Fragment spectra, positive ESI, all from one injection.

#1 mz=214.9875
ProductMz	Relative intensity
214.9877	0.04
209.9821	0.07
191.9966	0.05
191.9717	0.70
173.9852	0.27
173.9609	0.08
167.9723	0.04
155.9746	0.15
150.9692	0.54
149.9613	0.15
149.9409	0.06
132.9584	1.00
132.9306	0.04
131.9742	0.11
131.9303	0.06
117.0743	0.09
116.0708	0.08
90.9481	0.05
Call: Reads as inorganic or metal-containing ion. Eluted at 5.9 min.

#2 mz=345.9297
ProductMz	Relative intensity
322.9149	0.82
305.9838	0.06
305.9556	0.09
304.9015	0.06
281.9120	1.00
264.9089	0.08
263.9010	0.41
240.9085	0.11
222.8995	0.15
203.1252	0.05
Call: Reads as inorganic or metal-containing ion. Eluted at 6.1 min.

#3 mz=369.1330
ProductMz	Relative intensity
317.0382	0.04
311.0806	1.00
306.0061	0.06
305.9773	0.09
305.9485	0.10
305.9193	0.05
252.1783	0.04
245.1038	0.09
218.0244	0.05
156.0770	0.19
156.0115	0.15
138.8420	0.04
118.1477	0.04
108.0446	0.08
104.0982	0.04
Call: Unknown. Eluted at 6.1 min.

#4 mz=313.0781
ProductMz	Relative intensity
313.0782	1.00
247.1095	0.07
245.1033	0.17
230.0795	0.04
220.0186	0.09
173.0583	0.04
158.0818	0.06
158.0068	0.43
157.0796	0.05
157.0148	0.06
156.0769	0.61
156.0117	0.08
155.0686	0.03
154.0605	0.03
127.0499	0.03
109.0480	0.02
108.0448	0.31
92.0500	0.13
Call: Formula candidates: C11H13N4O7+ (score 0.19, explains 57%). Eluted at 6.2 min.

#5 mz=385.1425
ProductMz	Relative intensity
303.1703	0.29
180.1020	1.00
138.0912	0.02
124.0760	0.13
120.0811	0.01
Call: Formula candidates: C17H25N2O6S+ (score 0.67, explains 100%). Top candidate: [M+H]+ of C17H24N2O6S. Under C17H25N2O6S+: fragments: 303.1703 C17H23N2O3+, 180.1020 C10H14NO2+, 124.0760 C7H10NO+. Eluted at 6.2 min.

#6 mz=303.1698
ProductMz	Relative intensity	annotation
303.1688	0.05	C17H23N2O3+ precursor
180.1020	1.00	C10H14NO2+
138.1510	0.03
124.0761	0.21	C7H10NO+
89.9426	0.03
78.9624	0.03
Call: Likely formula C17H22N2O3 ([M+H]+, ion C17H23N2O3+). Eluted at 6.3 min.
Ranked candidates for C17H22N2O3 [M+H]+: CCCn1c(C)cc(=O)c(O)c1CNc1ccc(OC)cc1 22%; other 78%

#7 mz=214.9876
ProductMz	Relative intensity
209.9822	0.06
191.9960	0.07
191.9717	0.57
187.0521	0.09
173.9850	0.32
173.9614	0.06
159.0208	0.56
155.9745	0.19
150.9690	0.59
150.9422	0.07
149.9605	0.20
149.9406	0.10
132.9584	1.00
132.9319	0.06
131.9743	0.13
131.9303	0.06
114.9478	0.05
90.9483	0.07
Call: Reads as inorganic or metal-containing ion. Eluted at 6.5 min.

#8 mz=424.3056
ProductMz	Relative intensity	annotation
389.2697	0.17	C24H37O4+ (H2O + NH3 lost)
371.2581	0.96	C24H35O3+ (2 H2O + NH3 lost)
353.2478	1.00	C24H33O2+ (H9NO3 lost)
335.2366	0.28	C24H31O+ (H11NO4 lost)
317.2271	0.09
311.2005	0.05	C21H27O2+
259.1691	0.05
211.1480	0.06	C16H19+
181.1227	0.05	C11H17O2+
177.1278	0.04	C12H17O+
175.1117	0.06	C12H15O+
171.1169	0.05	C13H15+
159.1173	0.11	C12H15+
157.1019	0.09	C12H13+
147.1167	0.06	C11H15+
145.1013	0.05	C11H13+
107.0860	0.05	C8H11+
95.0859	0.15	C7H11+
Call: Likely CC(CCC(=O)O)C1CCC2C3C(=O)C(O)C4CC(O)CCC4(C)C3CCC12C or a close isomer (C24H38O5, [M+NH4]+). Likely class: Steroids and steroid derivatives. Eluted at 6.8 min.
Ranked candidates for C24H38O5 [M+NH4]+: CC(CCC(=O)O)C1CCC2C3C(=O)C(O)C4CC(O)CCC4(C)C3CCC12C 14%; other 86%

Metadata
Source: Mus musculus
Mass spectrometer: Q Exactive
Sample metadata: method: C18 reverse phase, positive ESI, Q Exactive; material: feces; health: healthy; extract: methanol-water (4:1)
Data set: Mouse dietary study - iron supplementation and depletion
Keywords: Dietary study, iron, metals
